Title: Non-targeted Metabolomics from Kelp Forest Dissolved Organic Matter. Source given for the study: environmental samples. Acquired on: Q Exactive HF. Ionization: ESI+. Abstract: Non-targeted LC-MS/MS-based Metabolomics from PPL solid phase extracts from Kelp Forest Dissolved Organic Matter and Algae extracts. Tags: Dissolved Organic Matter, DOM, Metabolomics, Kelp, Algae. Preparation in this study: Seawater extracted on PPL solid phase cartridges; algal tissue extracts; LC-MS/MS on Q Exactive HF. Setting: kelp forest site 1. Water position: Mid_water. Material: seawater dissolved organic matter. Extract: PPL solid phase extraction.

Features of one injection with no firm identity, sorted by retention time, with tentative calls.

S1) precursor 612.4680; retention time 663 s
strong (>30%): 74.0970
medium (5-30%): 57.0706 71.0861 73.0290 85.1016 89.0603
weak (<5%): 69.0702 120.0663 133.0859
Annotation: Best ion formula, uncertain: C31H66NO10+. This spectrum alone may not be enough to confirm it.
Peak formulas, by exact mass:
- 89.0603 C4H9O2+
- 85.1016 C6H13+
- 73.0290 C3H5O2+
- 71.0861 C5H11+
- 57.0706 C4H9+

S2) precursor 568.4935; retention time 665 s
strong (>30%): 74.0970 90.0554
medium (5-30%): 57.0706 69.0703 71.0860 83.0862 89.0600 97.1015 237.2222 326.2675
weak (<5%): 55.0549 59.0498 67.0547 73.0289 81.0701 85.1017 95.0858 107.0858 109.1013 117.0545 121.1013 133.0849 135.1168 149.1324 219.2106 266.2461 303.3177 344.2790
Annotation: Tentatively CC(C)CCCCCCCCCCCC(=O)OC(CCCCCCCCCCCC(C)C)CC(=O)NCC(=O)O or a related isomer (C34H65NO5, [M+H]+). Class: Carboxylic acids and derivatives.
Peak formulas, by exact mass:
- 237.2222 C16H29O+
- 219.2106 C16H27+
- 135.1168 C10H15+
- 121.1013 C9H13+
- 97.1015 C7H13+
- 95.0858 C7H11+
- 90.0554 C3H8NO2+
- 83.0862 C6H11+
- 81.0701 C6H9+
- 74.0970 C4H12N+
- 73.0289 C3H5O2+
- 71.0860 C5H11+
- 69.0703 C5H9+
- 57.0706 C4H9+
- 55.0549 C4H7+

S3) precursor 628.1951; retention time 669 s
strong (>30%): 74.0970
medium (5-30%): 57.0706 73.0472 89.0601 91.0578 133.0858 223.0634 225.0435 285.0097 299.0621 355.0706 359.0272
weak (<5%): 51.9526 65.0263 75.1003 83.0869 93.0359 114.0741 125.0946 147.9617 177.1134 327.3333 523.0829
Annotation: Likely siloxane background ion.

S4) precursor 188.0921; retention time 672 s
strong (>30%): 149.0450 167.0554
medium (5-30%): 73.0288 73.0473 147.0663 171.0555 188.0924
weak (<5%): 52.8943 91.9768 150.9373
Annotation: Likely siloxane background ion.

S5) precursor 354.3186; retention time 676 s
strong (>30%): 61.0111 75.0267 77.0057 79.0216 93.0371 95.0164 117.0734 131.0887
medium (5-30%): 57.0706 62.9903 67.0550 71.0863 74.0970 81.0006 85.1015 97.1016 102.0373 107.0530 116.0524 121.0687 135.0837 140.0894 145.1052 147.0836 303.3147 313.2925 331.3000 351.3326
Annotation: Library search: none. No formula scored well. Small ions: 97.1016 C7H13+, 85.1015 C6H13+, 74.0970 C4H12N+.

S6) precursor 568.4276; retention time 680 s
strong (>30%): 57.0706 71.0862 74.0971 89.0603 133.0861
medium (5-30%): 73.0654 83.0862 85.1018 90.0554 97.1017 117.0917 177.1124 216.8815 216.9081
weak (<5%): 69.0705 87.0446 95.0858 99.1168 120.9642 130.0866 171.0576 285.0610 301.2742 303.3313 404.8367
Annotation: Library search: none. No formula scored well. Small ions: 133.0861 C6H13O3+, 117.0917 C6H13O2+, 97.1017 C7H13+, 90.0554 C3H8NO2+, 89.0603 C4H9O2+, 85.1018 C6H13+.

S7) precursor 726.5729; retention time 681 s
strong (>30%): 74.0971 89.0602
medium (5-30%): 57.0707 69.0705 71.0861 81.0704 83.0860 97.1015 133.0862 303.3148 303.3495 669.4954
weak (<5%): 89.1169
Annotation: Best ion formula, uncertain: C38H80NO11+. This ion alone may not settle the call.
Peak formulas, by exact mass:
- 97.1015 C7H13+
- 83.0860 C6H11+
- 81.0704 C6H9+
- 74.0971 C4H12N+
- 71.0861 C5H11+
- 69.0705 C5H9+
- 57.0707 C4H9+

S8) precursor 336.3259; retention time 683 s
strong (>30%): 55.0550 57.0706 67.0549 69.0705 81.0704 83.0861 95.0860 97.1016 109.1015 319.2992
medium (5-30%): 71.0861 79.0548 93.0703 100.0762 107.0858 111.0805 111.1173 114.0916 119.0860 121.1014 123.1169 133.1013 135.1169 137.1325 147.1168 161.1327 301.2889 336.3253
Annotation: Tentatively the lipid FA 22:2 amide (C22H41NO, [M+H]+).
Peak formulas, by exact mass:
- 336.3253 precursor
- 319.2992 C22H39O+ (loss of NH3)
- 301.2889 C22H37+ (loss of H2O + NH3)
- 161.1327 C12H17+ (loss of C10H25NO)
- 147.1168 C11H15+ (loss of C11H27NO)
- 137.1325 C10H17+ (loss of C12H25NO)
- 135.1169 C10H15+
- 133.1013 C10H13+
- 123.1169 C9H15+
- 121.1014 C9H13+
- 119.0860 C9H11+
- 114.0916 C6H12NO+
- 111.1173 C8H15+
- 111.0805 C7H11O+
- 109.1015 C8H13+
- 107.0858 C8H11+
- 100.0762 C5H10NO+
- 97.1016 C7H13+
- 95.0860 C7H11+
- 93.0703 C7H9+
- 83.0861 C6H11+
- 81.0704 C6H9+
- 79.0548 C6H7+
- 71.0861 C5H11+
- 69.0705 C5H9+
- 67.0549 C5H7+
- 57.0706 C4H9+
- 55.0550 C4H7+

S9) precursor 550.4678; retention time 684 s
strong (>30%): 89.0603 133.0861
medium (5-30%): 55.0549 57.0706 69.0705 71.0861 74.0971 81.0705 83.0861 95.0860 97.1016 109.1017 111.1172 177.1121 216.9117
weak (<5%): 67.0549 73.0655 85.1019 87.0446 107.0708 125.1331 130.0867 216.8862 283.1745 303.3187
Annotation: Tentatively CCCCCCCCC=CCCCCCCCCOCCOCCOCCOCCOCCOCCO or a related isomer (C30H60O7, [M+NH4]+).
Ranked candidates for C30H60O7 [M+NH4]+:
- 63% CCCCCCCCC=CCCCCCCCCOCCOCCOCCOCCOCCOCCO
- 37% something else
Peak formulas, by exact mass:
- 111.1172 C8H15+
- 109.1017 C8H13+
- 97.1016 C7H13+
- 95.0860 C7H11+
- 83.0861 C6H11+
- 81.0705 C6H9+
- 71.0861 C5H11+
- 69.0705 C5H9+
- 57.0706 C4H9+
- 55.0549 C4H7+

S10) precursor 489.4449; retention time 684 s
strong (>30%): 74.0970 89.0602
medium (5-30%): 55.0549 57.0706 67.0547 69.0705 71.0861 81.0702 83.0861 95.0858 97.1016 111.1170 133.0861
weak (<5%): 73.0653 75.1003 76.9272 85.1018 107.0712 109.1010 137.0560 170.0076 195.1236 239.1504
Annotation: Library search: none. No formula scored well. Small ions: 133.0861 C6H13O3+, 111.1170 C8H15+, 97.1016 C7H13+, 95.0858 C7H11+, 89.0602 C4H9O2+, 83.0861 C6H11+, 81.0702 C6H9+, 74.0970 C4H12N+, 71.0861 C5H11+, 67.0547 C5H7+.

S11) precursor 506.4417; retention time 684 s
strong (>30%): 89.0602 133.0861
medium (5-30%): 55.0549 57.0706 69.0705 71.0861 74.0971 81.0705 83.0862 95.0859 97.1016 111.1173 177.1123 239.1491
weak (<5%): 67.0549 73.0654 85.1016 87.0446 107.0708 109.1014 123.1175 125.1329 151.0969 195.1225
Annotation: Tentatively CCCCCCCCC=CCCCCCCCCOCCOCCOCCOCCOCCO or a related isomer (C28H56O6, [M+NH4]+). Class: Organooxygen compounds.
Ranked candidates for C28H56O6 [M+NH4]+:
- 60% CCCCCCCCC=CCCCCCCCCOCCOCCOCCOCCOCCO
- 40% something else
Peak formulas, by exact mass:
- 239.1491 C10H23O6+
- 111.1173 C8H15+
- 109.1014 C8H13+
- 97.1016 C7H13+
- 95.0859 C7H11+
- 83.0862 C6H11+
- 81.0705 C6H9+
- 71.0861 C5H11+
- 69.0705 C5H9+
- 67.0549 C5H7+
- 57.0706 C4H9+
- 55.0549 C4H7+

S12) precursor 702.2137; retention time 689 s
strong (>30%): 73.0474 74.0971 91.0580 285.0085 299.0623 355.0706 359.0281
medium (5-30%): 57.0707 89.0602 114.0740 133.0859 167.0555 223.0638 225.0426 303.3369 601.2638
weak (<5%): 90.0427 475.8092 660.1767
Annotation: Likely siloxane background ion.

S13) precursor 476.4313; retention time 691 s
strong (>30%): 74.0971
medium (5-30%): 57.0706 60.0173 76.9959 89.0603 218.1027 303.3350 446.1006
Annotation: Best ion formula, uncertain: C27H58NO5+. A better scan would help confirm this.
Peak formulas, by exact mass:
- 57.0706 C4H9+

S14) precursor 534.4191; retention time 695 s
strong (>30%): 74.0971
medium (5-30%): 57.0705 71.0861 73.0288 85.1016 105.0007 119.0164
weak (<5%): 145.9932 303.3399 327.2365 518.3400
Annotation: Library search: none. No formula scored well. Small ions: 85.1016 C6H13+, 73.0288 C3H5O2+, 71.0861 C5H11+.

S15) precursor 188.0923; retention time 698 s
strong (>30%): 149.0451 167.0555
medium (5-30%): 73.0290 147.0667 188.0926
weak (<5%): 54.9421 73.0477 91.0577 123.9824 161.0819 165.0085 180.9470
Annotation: Likely siloxane background ion.

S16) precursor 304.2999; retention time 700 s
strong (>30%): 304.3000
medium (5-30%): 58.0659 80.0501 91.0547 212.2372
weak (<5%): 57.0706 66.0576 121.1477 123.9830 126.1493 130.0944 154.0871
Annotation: Tentatively Benzododecinium, CCCCCCCCCCCC[N+](C)(C)Cc1ccccc1 or a related isomer (C21H38N, [M]+).
Ranked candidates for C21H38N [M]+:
- 68% Benzododecinium, CCCCCCCCCCCC[N+](C)(C)Cc1ccccc1
- 6% Cetylpyridinium, CCCCCCCCCCCCCCCC[n+]1ccccc1
- 26% something else
Peak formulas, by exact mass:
- 304.3000 precursor
- 212.2372 C14H30N+ (loss of C7H8)
- 91.0547 C7H7+
- 80.0501 C5H6N+
- 58.0659 C3H8N+
- 57.0706 C4H9+

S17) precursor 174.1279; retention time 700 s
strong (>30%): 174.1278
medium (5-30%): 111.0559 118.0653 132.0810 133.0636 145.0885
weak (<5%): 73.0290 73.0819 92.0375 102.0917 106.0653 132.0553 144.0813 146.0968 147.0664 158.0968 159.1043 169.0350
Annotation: [M+H]+ of C12H15N, probably 2,2,4-Trimethyl-1,2-dihydroquinoline, CC1=CC(C)(C)Nc2ccccc21. Class: Quinolines and derivatives.
Ranked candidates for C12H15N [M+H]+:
- 84% 2,2,4-Trimethyl-1,2-dihydroquinoline, CC1=CC(C)(C)Nc2ccccc21
- 16% something else
Peak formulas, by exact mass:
- 174.1278 precursor
- 159.1043 C11H13N+•
- 158.0968 C11H12N+ (loss of CH4)
- 146.0968 C10H12N+ (loss of C2H4)
- 145.0885 C10H11N+•
- 144.0813 C10H10N+ (loss of C2H6)
- 132.0810 C9H10N+ (loss of C3H6)
- 118.0653 C8H8N+ (loss of C4H8)
- 106.0653 C7H8N+ (loss of C5H8)

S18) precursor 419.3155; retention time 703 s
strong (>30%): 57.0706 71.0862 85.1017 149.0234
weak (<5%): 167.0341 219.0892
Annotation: Ion C26H43O4+, likely [M+H]+ of C26H42O4; structure open. Class: Benzene and substituted derivatives.
Ranked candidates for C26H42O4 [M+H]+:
- 30% Diisononyl phthalate, CC(C)CCCCCCOC(=O)c1ccccc1C(=O)OCCCCCCC(C)C
- 5% Bis(3,5,5-trimethylhexyl) phthalate, CC(CCOC(=O)c1ccccc1C(=O)OCCC(C)CC(C)(C)C)CC(C)(C)C
- 3% bis(2,4-dimethylheptyl) benzene-1,2-dicarboxylate, CCCC(C)CC(C)COC(=O)c1ccccc1C(=O)OCC(C)CC(C)CCC
- 62% something else
Peak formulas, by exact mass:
- 149.0234 C8H5O3+
- 85.1017 C6H13+
- 71.0862 C5H11+
- 57.0706 C4H9+

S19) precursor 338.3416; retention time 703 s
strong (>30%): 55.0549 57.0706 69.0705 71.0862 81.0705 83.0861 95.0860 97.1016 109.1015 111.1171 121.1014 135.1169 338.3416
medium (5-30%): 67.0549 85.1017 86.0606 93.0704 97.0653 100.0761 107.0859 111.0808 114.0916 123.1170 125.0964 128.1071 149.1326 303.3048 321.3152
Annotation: Ion C22H44NO+, likely [M+H]+ of C22H43NO; structure open. Class: Fatty Acyls.
Peak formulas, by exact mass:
- 338.3416 precursor
- 321.3152 C22H41O+ (loss of NH3)
- 303.3048 C22H39+ (loss of H2O + NH3)
- 149.1326 C11H17+ (loss of C11H27NO)
- 135.1169 C10H15+
- 128.1071 C7H14NO+
- 125.0964 C8H13O+
- 123.1170 C9H15+
- 121.1014 C9H13+
- 114.0916 C6H12NO+
- 111.1171 C8H15+
- 111.0808 C7H11O+
- 109.1015 C8H13+
- 107.0859 C8H11+
- 100.0761 C5H10NO+
- 97.1016 C7H13+
- 97.0653 C6H9O+
- 95.0860 C7H11+
- 93.0704 C7H9+
- 86.0606 C4H8NO+
- 85.1017 C6H13+
- 83.0861 C6H11+
- 81.0705 C6H9+
- 71.0862 C5H11+
- 69.0705 C5H9+
- 67.0549 C5H7+
- 57.0706 C4H9+
- 55.0549 C4H7+
